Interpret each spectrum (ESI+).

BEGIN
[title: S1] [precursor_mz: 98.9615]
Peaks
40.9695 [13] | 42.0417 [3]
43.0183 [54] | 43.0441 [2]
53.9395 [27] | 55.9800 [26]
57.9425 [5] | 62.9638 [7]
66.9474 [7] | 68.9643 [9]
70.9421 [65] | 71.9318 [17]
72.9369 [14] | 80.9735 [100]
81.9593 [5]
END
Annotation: Likely inorganic or metal-containing ion. Confidence 0.80.

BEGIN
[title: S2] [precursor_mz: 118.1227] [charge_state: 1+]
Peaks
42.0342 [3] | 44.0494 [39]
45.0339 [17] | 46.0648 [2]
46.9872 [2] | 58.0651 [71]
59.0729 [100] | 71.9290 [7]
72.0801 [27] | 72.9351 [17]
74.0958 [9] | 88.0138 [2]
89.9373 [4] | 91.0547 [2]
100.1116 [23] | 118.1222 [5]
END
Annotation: Likely N,N-Diethylethanolamine, CCN(CC)CCO (C6H15NO, [M+H]+). Class: Organonitrogen compounds. Confidence 0.79.
Assigned peaks: 118.1222 C6H16NO+ precursor | 100.1116 C6H14N+ loss of H2O | 74.0958 C4H12N+ loss of C2H4O | 72.0801 C4H10N+ loss of C2H6O | 58.0651 C3H8N+ loss of C3H8O | 45.0339 C2H5O+ loss of C4H11N | 44.0494 C2H6N+ loss of C4H10O
Candidates for C6H15NO [M+H]+, with the chance of each: N,N-Diethylethanolamine, CCN(CC)CCO, p=79% | other, p=21%

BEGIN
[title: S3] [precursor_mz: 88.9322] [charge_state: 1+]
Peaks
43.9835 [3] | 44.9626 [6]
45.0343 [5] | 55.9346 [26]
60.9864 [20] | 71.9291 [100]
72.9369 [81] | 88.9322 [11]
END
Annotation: Likely inorganic or metal-containing ion. Confidence 0.80.

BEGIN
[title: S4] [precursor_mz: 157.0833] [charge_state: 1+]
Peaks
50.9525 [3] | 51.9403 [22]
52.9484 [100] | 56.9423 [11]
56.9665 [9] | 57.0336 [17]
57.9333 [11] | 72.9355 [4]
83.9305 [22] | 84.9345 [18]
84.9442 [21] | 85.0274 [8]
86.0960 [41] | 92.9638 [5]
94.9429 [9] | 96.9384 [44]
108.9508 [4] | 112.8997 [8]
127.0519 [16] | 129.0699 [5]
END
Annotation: No confident formula. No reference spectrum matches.

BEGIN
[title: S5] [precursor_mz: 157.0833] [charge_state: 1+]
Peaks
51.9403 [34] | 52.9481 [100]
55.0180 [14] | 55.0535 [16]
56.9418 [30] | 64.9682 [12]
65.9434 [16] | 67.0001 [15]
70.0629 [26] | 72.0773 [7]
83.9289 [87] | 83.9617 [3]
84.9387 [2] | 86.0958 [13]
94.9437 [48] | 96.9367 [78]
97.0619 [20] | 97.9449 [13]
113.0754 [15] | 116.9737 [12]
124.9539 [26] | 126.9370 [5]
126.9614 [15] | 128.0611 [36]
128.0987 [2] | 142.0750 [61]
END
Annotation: Mass differences fit C2H4O2 to 97.0619. By mass alone: 55.0535 C4H7+. No confident formula. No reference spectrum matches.

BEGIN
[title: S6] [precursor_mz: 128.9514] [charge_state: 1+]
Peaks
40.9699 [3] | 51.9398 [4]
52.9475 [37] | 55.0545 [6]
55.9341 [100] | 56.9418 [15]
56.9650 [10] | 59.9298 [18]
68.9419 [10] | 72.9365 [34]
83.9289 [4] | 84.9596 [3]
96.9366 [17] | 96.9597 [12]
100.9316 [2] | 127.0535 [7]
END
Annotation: Likely inorganic or metal-containing ion. Confidence 0.80.

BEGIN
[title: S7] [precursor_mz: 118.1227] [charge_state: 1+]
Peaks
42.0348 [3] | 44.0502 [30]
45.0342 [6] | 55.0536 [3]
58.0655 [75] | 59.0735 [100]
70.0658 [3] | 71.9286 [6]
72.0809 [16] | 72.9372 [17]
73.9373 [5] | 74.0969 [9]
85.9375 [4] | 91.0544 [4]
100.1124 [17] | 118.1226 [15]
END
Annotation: Likely N,N-Diethylethanolamine, CCN(CC)CCO (C6H15NO, [M+H]+). Confidence 0.79.
Assigned peaks: 118.1226 C6H16NO+ precursor | 100.1124 C6H14N+ loss of H2O | 74.0969 C4H12N+ loss of C2H4O | 72.0809 C4H10N+ loss of C2H6O | 58.0655 C3H8N+ loss of C3H8O | 45.0342 C2H5O+ loss of C4H11N | 44.0502 C2H6N+ loss of C4H10O
Candidates for C6H15NO [M+H]+, with the chance of each: N,N-Diethylethanolamine, CCN(CC)CCO, p=79% | other, p=21%

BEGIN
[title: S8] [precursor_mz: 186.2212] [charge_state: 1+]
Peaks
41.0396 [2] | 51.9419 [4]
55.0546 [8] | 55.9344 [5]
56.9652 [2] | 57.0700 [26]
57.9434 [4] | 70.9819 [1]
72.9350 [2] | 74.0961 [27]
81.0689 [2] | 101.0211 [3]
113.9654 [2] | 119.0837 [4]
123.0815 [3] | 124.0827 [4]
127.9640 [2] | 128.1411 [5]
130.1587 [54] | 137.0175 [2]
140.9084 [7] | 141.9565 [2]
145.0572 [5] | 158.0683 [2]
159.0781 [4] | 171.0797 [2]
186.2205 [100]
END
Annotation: Ion formula probably C12H28N+. The call may need more than this one scan. Confidence 0.57.
Assigned peaks: 186.2205 C12H28N+ precursor | 130.1587 C8H20N+ loss of C4H8 | 74.0961 C4H12N+ | 57.0700 C4H9+ | 55.0546 C4H7+

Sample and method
Source: Homo sapiens
Instrument: 6545 Q-TOF LC/MS
Study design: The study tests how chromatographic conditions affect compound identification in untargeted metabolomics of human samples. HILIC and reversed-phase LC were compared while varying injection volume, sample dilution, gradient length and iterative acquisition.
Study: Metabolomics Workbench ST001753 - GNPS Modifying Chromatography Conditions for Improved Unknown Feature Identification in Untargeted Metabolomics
Keywords: GNPS
Accession: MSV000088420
